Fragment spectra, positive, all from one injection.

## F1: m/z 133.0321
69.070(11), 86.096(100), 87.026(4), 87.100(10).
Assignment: Low-mass fragments fit 69.070 C5H9+. No confident formula. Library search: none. RT 0.3 min.

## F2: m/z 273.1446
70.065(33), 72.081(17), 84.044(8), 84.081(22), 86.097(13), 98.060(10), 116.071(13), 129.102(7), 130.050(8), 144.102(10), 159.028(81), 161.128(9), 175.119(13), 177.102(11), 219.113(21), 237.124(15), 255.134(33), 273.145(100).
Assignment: Ion C12H21N2O5+, likely [M+H]+ of C12H20N2O5; structure open. Estimated probability 0.96. RT 0.4 min.
Annotated peaks: 273.145 = precursor; 255.134 = C12H19N2O4+ loss of H2O; 237.124 = C12H17N2O3+ loss of 2 H2O; 219.113 = C12H15N2O2+ loss of 3 H2O; 177.102 = C10H13N2O+ loss of C2H8O4; 161.128 = C7H17N2O2+ loss of C5H4O3; 144.102 = C7H14NO2+ loss of C5H7NO3; 130.050 = C5H8NO3+ loss of C7H13NO2; 129.102 = C6H13N2O+ loss of C6H8O4; 116.071 = C5H10NO2+ loss of C7H11NO3; 98.060 = C5H8NO+ loss of C7H13NO4; 86.097 = C5H12N+ loss of C7H9NO5; 84.081 = C5H10N+ loss of C7H11NO5; 84.044 = C4H6NO+ loss of C8H15NO4; 72.081 = C4H10N+; 70.065 = C4H8N+
Ranked candidates for C12H20N2O5 [M+H]+: 4-[5-(3,4-dihydroxybutyl)pyrazin-2-yl]butane-1,2,3-triol, OCC(O)CCc1cnc(CC(O)C(O)CO)cn1: 6%; 1-[6-(4-hydroxybutyl)pyrazin-2-yl]butane-1,2,3,4-tetrol, OCCCCc1cncc(C(O)C(O)C(O)CO)n1: 5%; something else: 89%

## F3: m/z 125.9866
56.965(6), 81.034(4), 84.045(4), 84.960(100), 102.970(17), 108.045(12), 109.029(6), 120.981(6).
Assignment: Reads as calcium adduct ion (CaC3H4NO2+). Estimated probability 0.65. RT 0.4 min.

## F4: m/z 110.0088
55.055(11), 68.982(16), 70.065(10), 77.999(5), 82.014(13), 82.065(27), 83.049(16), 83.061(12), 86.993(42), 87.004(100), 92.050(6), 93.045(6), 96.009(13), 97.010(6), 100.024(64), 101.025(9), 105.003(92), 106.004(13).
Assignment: Reads as magnesium adduct ion (MgC3H4NO2+). Estimated probability 0.96. RT 0.3 min.

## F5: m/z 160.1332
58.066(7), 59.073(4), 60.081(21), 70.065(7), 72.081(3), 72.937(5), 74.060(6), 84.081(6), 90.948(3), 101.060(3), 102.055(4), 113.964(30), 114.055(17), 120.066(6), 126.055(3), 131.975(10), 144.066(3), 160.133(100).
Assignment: The ion is C8H18NO2+. RT 0.3 min.

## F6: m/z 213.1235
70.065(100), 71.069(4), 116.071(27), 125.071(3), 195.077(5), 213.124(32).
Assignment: [M+H]+ of C10H16N2O3; probably Pro-Pro, O=C(O)C1CCCN1C(=O)C1CCCN1 or a near isomer. Likely class: Carboxylic acids and derivatives. Estimated probability 0.74. RT 0.3 min.
Annotated peaks: 213.124 = precursor; 116.071 = C5H10NO2+ loss of C5H7NO; 70.065 = C4H8N+ loss of C6H9NO3
Ranked candidates for C10H16N2O3 [M+H]+: Pro-Pro, O=C(O)C1CCCN1C(=O)C1CCCN1: 74%; something else: 26%

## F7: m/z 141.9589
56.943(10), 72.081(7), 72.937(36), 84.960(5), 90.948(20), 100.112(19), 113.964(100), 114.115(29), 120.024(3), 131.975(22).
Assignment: Reads as inorganic or metal-containing ion. Estimated probability 0.80. RT 0.4 min.

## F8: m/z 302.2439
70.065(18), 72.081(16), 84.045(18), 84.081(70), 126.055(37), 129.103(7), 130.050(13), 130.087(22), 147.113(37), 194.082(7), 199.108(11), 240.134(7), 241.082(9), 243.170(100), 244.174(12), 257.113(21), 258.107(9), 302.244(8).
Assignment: Tentative composition C15H32N3O3+. Estimated probability 0.77. RT 0.3 min.
Annotated peaks: 302.244 = precursor; 243.170 = C12H23N2O3+ loss of C3H9N; 147.113 = C6H15N2O2+ loss of C9H17NO; 130.087 = C6H12NO2+ loss of C9H20N2O; 130.050 = C5H8NO3+ loss of C10H24N2; 129.103 = C6H13N2O+ loss of C9H19NO2; 126.055 = C6H8NO2+ loss of C9H24N2O; 84.081 = C5H10N+; 84.045 = C4H6NO+; 72.081 = C4H10N+; 70.065 = C4H8N+

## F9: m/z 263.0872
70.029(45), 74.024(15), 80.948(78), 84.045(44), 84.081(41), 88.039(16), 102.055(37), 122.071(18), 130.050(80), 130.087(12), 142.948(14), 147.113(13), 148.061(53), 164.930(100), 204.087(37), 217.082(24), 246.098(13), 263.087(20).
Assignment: Ion C9H15N2O7+, likely [M+H]+ of C9H14N2O7; structure open. Estimated probability 0.99. RT 0.3 min.
Annotated peaks: 263.087 = precursor; 217.082 = C8H13N2O5+ loss of CH2O2; 204.087 = C8H14NO5+ loss of CHNO2; 148.061 = C5H10NO4+ loss of C4H5NO3; 147.113 = C6H15N2O2+ loss of C3O5; 130.087 = C6H12NO2+ loss of C3H3NO5; 130.050 = C5H8NO3+ loss of C4H7NO4; 102.055 = C4H8NO2+ loss of C5H7NO5; 88.039 = C3H6NO2+ loss of C6H9NO5; 84.081 = C5H10N+ loss of C4H5NO7; 84.045 = C4H6NO+ loss of C5H9NO6; 74.024 = C2H4NO2+ loss of C7H11NO5; 70.029 = C3H4NO+ loss of C6H11NO6
Ranked candidates for C9H14N2O7 [M+H]+: beta-Asp-Glu, NC(CC(=O)NC(CCC(=O)O)C(=O)O)C(=O)O: 20%; Asp-Glu, NC(CC(=O)O)C(=O)NC(CCC(=O)O)C(=O)O: 11%; Glutamylaspartate, NC(CCC(=O)NC(CC(=O)O)C(=O)O)C(=O)O: 4%; something else: 65%

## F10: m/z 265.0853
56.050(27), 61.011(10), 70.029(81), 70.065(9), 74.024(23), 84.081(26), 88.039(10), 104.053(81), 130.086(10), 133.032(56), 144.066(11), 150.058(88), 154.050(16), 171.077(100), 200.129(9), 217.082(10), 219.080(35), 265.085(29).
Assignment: [M+H]+ of C9H16N2O5S, probably CSCCC(NC(=O)CC(N)C(=O)O)C(=O)O. Estimated probability 0.79. RT 0.4 min.
Annotated peaks: 265.085 = precursor; 219.080 = C8H15N2O3S+ loss of CH2O2; 217.082 = C8H13N2O5+ loss of CH4S; 171.077 = C7H11N2O3+ loss of C2H6O2S; 154.050 = C7H8NO3+ loss of C2H9NO2S; 150.058 = C5H12NO2S+ from *NC(CCSC)C(=O)O; 144.066 = C6H10NO3+ loss of C3H7NO2S; 133.032 = C5H9O2S+ from *C(CCSC)C(=O)O; 130.086 = C6H12NO2+ loss of C3H5NO3S; 104.053 = C4H10NS+ loss of C5H7NO5; 88.039 = C3H6NO2+ loss of C6H11NO3S; 84.081 = C5H10N+ loss of C4H7NO5S; 74.024 = C2H4NO2+ loss of C7H13NO3S; 70.065 = C4H8N+ loss of C5H9NO5S; 70.029 = C3H4NO+ loss of C6H13NO4S; 61.011 = C2H5S+; 56.050 = C3H6N+
Ranked candidates for C9H16N2O5S [M+H]+: CSCCC(NC(=O)CC(N)C(=O)O)C(=O)O: 79%; something else: 21%

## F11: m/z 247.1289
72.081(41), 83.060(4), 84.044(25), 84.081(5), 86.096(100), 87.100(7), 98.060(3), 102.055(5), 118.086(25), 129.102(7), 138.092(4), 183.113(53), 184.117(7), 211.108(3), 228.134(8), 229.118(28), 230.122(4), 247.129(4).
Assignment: Ion C10H19N2O5+, likely [M+H]+ of C10H18N2O5; structure open. Likely class: Carboxylic acids and derivatives. Estimated probability 0.98. RT 0.3 min.
Annotated peaks: 247.129 = precursor; 229.118 = C10H17N2O4+ loss of H2O; 183.113 = C9H15N2O2+ loss of CH2O2 + H2O; 129.102 = C6H13N2O+ loss of C4H6O4; 118.086 = C5H12NO2+ loss of C5H7NO3; 102.055 = C4H8NO2+ loss of C6H11NO3; 86.096 = C5H12N+ loss of C5H7NO5; 84.081 = C5H10N+ loss of C5H9NO5; 84.044 = C4H6NO+ loss of C6H13NO4; 72.081 = C4H10N+ loss of C6H9NO5
Ranked candidates for C10H18N2O5 [M+H]+: Ile-Asp, CCC(C)C(N)C(=O)NC(CC(=O)O)C(=O)O: 13%; Leu-Asp, CC(C)CC(N)C(=O)NC(CC(=O)O)C(=O)O: 11%; Asp-Ile, CCC(C)C(NC(=O)C(N)CC(=O)O)C(=O)O: 7%; something else: 69%

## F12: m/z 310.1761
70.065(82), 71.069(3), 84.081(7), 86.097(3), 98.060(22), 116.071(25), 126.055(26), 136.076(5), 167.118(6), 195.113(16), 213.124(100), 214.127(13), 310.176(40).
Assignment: [M+H]+ of C15H23N3O4; probably Pro-Pro-Pro, O=C(O)C1CCCN1C(=O)C1CCCN1C(=O)C1CCCN1 or a near isomer. Estimated probability 0.78. RT 0.4 min.
Annotated peaks: 310.176 = precursor; 213.124 = C10H17N2O3+ loss of C5H7NO; 195.113 = C10H15N2O2+ loss of C5H9NO2; 167.118 = C9H15N2O+ loss of C6H9NO3; 136.076 = C8H10NO+ loss of C7H14N2O3; 126.055 = C6H8NO2+ loss of C9H16N2O2; 116.071 = C5H10NO2+ loss of C10H14N2O2; 98.060 = C5H8NO+; 84.081 = C5H10N+; 70.065 = C4H8N+
Ranked candidates for C15H23N3O4 [M+H]+: Pro-Pro-Pro, O=C(O)C1CCCN1C(=O)C1CCCN1C(=O)C1CCCN1: 78%; something else: 22%

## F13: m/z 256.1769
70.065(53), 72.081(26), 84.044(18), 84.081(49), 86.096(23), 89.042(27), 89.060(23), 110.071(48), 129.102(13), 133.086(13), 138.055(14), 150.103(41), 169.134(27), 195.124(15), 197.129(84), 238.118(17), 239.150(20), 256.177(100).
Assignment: Tentative composition C11H22N5O2+. Estimated probability 0.81. RT 0.5 min.
Annotated peaks: 256.177 = precursor; 239.150 = C11H19N4O2+ loss of NH3; 197.129 = C10H17N2O2+ loss of CH5N3; 195.124 = C9H15N4O+ loss of C2H7NO; 169.134 = C9H17N2O+ loss of C2H5N3O; 150.103 = C8H12N3+ loss of C3H10N2O2; 138.055 = C7H8NO2+ loss of C4H14N4; 129.102 = C6H13N2O+ loss of C5H9N3O; 110.071 = C5H8N3+ loss of C6H14N2O2; 86.096 = C5H12N+ loss of C6H10N4O2; 84.081 = C5H10N+ loss of C6H12N4O2; 84.044 = C4H6NO+ loss of C7H16N4O; 72.081 = C4H10N+ loss of C7H12N4O2; 70.065 = C4H8N+ loss of C7H14N4O2

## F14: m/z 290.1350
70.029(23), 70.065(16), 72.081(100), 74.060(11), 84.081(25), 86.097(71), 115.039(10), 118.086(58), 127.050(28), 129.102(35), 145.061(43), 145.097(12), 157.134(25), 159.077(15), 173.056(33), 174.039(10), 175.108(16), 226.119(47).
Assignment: Tentatively Asp-Gly-Val, CC(C)C(NC(=O)CNC(=O)C(N)CC(=O)O)C(=O)O or a related isomer (C11H19N3O6, [M+H]+). Estimated probability 0.51. RT 0.4 min.
Annotated peaks: 226.119 = C10H16N3O3+ loss of CH2O2 + H2O; 175.108 = C7H15N2O3+ loss of C4H5NO3; 173.056 = C6H9N2O4+ loss of C5H11NO2; 159.077 = C6H11N2O3+ loss of C5H9NO3; 157.134 = C8H17N2O+ loss of C3H3NO5; 145.097 = C6H13N2O2+ loss of C5H7NO4; 145.061 = C5H9N2O3+ loss of C6H11NO3; 129.102 = C6H13N2O+ loss of C5H7NO5; 127.050 = C5H7N2O2+ loss of C6H13NO4; 118.086 = C5H12NO2+ loss of C6H8N2O4; 115.039 = C5H7O3+ loss of C6H13N3O3; 86.097 = C5H12N+; 84.081 = C5H10N+; 74.060 = C3H8NO+; 72.081 = C4H10N+; 70.065 = C4H8N+; 70.029 = C3H4NO+
Ranked candidates for C11H19N3O6 [M+H]+: Asp-Gly-Val, CC(C)C(NC(=O)CNC(=O)C(N)CC(=O)O)C(=O)O: 41%; Gly-Asp-Val, CC(C)C(NC(=O)C(CC(=O)O)NC(=O)CN)C(=O)O: 6%; something else: 53%

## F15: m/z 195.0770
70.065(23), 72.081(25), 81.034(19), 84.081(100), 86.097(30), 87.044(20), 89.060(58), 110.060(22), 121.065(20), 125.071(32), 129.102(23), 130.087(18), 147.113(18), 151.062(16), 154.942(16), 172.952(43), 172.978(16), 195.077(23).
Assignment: Tentative composition C9H11N2O3+. Another ion of the same compound would help confirm this. RT 0.4 min.

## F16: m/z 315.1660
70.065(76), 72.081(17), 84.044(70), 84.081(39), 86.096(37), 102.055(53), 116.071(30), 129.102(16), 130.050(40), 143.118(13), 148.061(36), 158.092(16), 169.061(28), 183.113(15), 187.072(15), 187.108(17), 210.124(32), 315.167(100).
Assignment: Tentative composition C13H23N4O5+. Estimated probability 0.90. RT 0.3 min.
Annotated peaks: 315.167 = precursor; 210.124 = C10H16N3O2+ loss of C3H7NO3; 187.108 = C8H15N2O3+ loss of C5H8N2O2; 187.072 = C7H11N2O4+ loss of C6H12N2O; 183.113 = C9H15N2O2+ loss of C4H8N2O3; 169.061 = C7H9N2O3+ loss of C6H14N2O2; 158.092 = C6H12N3O2+ loss of C7H11NO3; 148.061 = C5H10NO4+ loss of C8H13N3O; 143.118 = C7H15N2O+ loss of C6H8N2O4; 130.050 = C5H8NO3+ loss of C8H15N3O2; 129.102 = C6H13N2O+ loss of C7H10N2O4; 116.071 = C5H10NO2+ loss of C8H13N3O3; 102.055 = C4H8NO2+; 86.096 = C5H12N+; 84.081 = C5H10N+; 84.044 = C4H6NO+; 72.081 = C4H10N+; 70.065 = C4H8N+

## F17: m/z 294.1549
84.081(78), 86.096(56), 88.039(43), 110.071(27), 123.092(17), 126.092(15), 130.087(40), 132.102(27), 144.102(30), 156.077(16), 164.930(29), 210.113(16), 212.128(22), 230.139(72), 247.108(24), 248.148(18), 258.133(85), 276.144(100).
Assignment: Ion C12H24NO7+, likely [M+H]+ of C12H23NO7; structure open. Estimated probability 0.98. RT 0.4 min.
Annotated peaks: 276.144 = C12H22NO6+ loss of H2O; 258.133 = C12H20NO5+ loss of 2 H2O; 248.148 = C11H22NO5+ loss of CH2O2; 230.139 = C11H20NO4+ loss of CH2O2 + H2O; 212.128 = C11H18NO3+ loss of CH6O4; 210.113 = C11H16NO3+ loss of CH8O4; 144.102 = C7H14NO2+ loss of C5H10O5; 132.102 = C6H14NO2+ loss of C6H10O5; 130.087 = C6H12NO2+ loss of C6H12O5; 126.092 = C7H12NO+ loss of C5H12O6; 88.039 = C3H6NO2+; 86.096 = C5H12N+; 84.081 = C5H10N+
Ranked candidates for C12H23NO7 [M+H]+: CC(C)CC(NC(C=O)C(O)C(O)C(O)CO)C(=O)O: 21%; something else: 79%

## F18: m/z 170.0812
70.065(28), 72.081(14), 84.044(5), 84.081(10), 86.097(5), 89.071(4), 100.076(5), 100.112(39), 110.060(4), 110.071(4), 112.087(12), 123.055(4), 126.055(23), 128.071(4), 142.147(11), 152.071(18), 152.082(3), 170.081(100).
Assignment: Tentative composition C8H12NO3+. Estimated probability 0.63. RT 0.3 min.
Annotated peaks: 170.081 = precursor; 152.071 = C8H10NO2+ loss of H2O; 128.071 = C6H10NO2+ loss of C2H2O; 126.055 = C6H8NO2+ loss of C2H4O; 110.060 = C6H8NO+ loss of C2H4O2; 100.076 = C5H10NO+ loss of C3H2O2; 86.097 = C5H12N+ loss of C3O3; 84.081 = C5H10N+ loss of C3H2O3; 84.044 = C4H6NO+ loss of C4H6O2; 72.081 = C4H10N+ loss of C4H2O3; 70.065 = C4H8N+ loss of C4H4O3

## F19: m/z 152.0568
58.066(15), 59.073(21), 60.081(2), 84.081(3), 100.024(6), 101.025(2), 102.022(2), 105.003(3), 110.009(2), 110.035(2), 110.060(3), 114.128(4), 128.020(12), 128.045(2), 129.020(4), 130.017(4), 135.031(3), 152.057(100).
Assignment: The ion is C5H6N5O+. RT 0.4 min.

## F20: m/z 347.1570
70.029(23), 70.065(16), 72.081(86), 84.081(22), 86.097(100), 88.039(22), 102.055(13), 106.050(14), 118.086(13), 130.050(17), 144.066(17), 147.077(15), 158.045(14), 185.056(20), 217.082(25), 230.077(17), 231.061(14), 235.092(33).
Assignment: Ion C13H23N4O7+, likely [M+H]+ of C13H22N4O7; structure open. Estimated probability 0.85. RT 0.4 min.
Annotated peaks: 235.092 = C8H15N2O6+ loss of C5H8N2O; 231.061 = C8H11N2O6+ loss of C5H12N2O; 230.077 = C8H12N3O5+ loss of C5H11NO2; 217.082 = C8H13N2O5+ loss of C5H10N2O2; 185.056 = C7H9N2O4+ loss of C6H14N2O3; 158.045 = C6H8NO4+ loss of C7H15N3O3; 147.077 = C5H11N2O3+; 144.066 = C6H10NO3+; 130.050 = C5H8NO3+; 118.086 = C5H12NO2+; 106.050 = C3H8NO3+; 102.055 = C4H8NO2+; 88.039 = C3H6NO2+; 86.097 = C5H12N+; 84.081 = C5H10N+; 72.081 = C4H10N+; 70.065 = C4H8N+; 70.029 = C3H4NO+
Ranked candidates for C13H22N4O7 [M+H]+: Asp-Asn-Val, CC(C)C(NC(=O)C(CC(N)=O)NC(=O)C(N)CC(=O)O)C(=O)O: 6%; Asn-Asp-Val, CC(C)C(NC(=O)C(CC(=O)O)NC(=O)C(N)CC(N)=O)C(=O)O: 6%; something else: 88%

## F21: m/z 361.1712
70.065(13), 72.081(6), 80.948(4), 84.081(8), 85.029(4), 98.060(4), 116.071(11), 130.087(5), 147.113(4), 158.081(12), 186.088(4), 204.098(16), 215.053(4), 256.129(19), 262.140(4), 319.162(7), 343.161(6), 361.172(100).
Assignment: Ion C14H25N4O7+, likely [M+H]+ of C14H24N4O7; structure open. Estimated probability 0.70. RT 0.3 min.
Annotated peaks: 361.172 = precursor; 343.161 = C14H23N4O6+ loss of H2O; 319.162 = C12H23N4O6+ loss of C2H2O; 262.140 = C10H20N3O5+ loss of C4H5NO2; 256.129 = C11H18N3O4+ loss of C3H7NO3; 215.053 = C7H9N3O5+•; 204.098 = C7H14N3O4+ loss of C7H11NO3; 186.088 = C7H12N3O3+ loss of C7H13NO4; 158.081 = C7H12NO3+; 147.113 = C6H15N2O2+; 130.087 = C6H12NO2+; 116.071 = C5H10NO2+; 98.060 = C5H8NO+; 85.029 = C4H5O2+; 84.081 = C5H10N+; 72.081 = C4H10N+; 70.065 = C4H8N+
Ranked candidates for C14H24N4O7 [M+H]+: CC(=O)NC(CCCN=C1NC(=O)C(CC(O)C(O)CO)N1)C(=O)O (in silico): 16%; something else: 84%

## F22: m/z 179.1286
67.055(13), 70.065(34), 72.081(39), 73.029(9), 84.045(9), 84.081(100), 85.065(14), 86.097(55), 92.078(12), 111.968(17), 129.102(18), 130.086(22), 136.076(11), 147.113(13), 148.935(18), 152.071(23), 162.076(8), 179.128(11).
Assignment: Tentative composition C9H15N4+. This spectrum alone may not be enough to confirm it. Estimated probability 0.73. RT 0.3 min.
Annotated peaks: 179.128 = precursor; 86.097 = C5H12N+ loss of C4H3N3; 84.081 = C5H10N+ loss of C4H5N3; 72.081 = C4H10N+ loss of C5H5N3; 70.065 = C4H8N+ loss of C5H7N3; 67.055 = C5H7+ loss of C4H8N4

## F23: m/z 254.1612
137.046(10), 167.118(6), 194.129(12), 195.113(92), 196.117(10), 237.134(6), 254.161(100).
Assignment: Tentatively Verpacamide A, NC(N)=NCCCC1NC(=O)C2CCCN2C1=O or a related isomer (C11H19N5O2, [M+H]+). Estimated probability 0.59. RT 0.4 min.
Annotated peaks: 254.161 = precursor; 237.134 = C11H17N4O2+ loss of NH3; 195.113 = C10H15N2O2+ loss of CH5N3; 194.129 = C10H16N3O+ loss of CH4N2O; 167.118 = C9H15N2O+ loss of C2H5N3O; 137.046 = C5H5N4O+ loss of C6H15NO
Ranked candidates for C11H19N5O2 [M+H]+: Verpacamide A, NC(N)=NCCCC1NC(=O)C2CCCN2C1=O: 59%; something else: 41%

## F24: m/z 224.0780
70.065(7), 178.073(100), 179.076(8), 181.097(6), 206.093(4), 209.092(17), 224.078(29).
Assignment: [M+H]+ of C8H9N5O3; best candidate, uncertain: 2-[(6-oxo-1,7-dihydropurin-2-yl)amino]propanoic acid, CC(Nc1nc2nc[nH]c2c(=O)[nH]1)C(=O)O. Estimated probability 0.57. RT 0.4 min.
Annotated peaks: 224.078 = precursor; 178.073 = C7H8N5O+ loss of CH2O2; 70.065 = C4H8N+ loss of C4H2N4O3
Ranked candidates for C8H9N5O3 [M+H]+: 2-[(6-oxo-1,7-dihydropurin-2-yl)amino]propanoic acid, CC(Nc1nc2nc[nH]c2c(=O)[nH]1)C(=O)O: 57%; something else: 43%

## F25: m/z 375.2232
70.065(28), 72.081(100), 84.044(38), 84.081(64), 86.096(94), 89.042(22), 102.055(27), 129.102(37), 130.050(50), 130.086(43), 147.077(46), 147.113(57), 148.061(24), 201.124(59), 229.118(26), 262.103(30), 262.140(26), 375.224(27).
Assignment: Tentatively glutamylvalyllysine, CC(C)C(NC(=O)C(N)CCC(=O)O)C(=O)NC(CCCCN)C(=O)O or a related isomer (C16H30N4O6, [M+H]+). Likely class: Polypeptides. Estimated probability 0.52. RT 0.3 min.
Annotated peaks: 375.224 = precursor; 262.140 = C10H20N3O5+ loss of C6H11NO; 262.103 = C9H16N3O6+ loss of C7H15N; 229.118 = C10H17N2O4+ loss of C6H14N2O2; 201.124 = C9H17N2O3+ loss of C7H14N2O3; 148.061 = C5H10NO4+; 147.113 = C6H15N2O2+; 147.077 = C5H11N2O3+; 130.086 = C6H12NO2+; 130.050 = C5H8NO3+; 129.102 = C6H13N2O+; 102.055 = C4H8NO2+; 86.096 = C5H12N+; 84.081 = C5H10N+; 84.044 = C4H6NO+; 72.081 = C4H10N+; 70.065 = C4H8N+

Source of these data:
Source: Mus musculus
Mass spectrometer: Q Exactive
Treatment: mono-colonized with Klebsiella sp
Material: feces
Title: Mono-Colonized GF Reporter Mice
Keywords: Germ-free, Mouse
Repository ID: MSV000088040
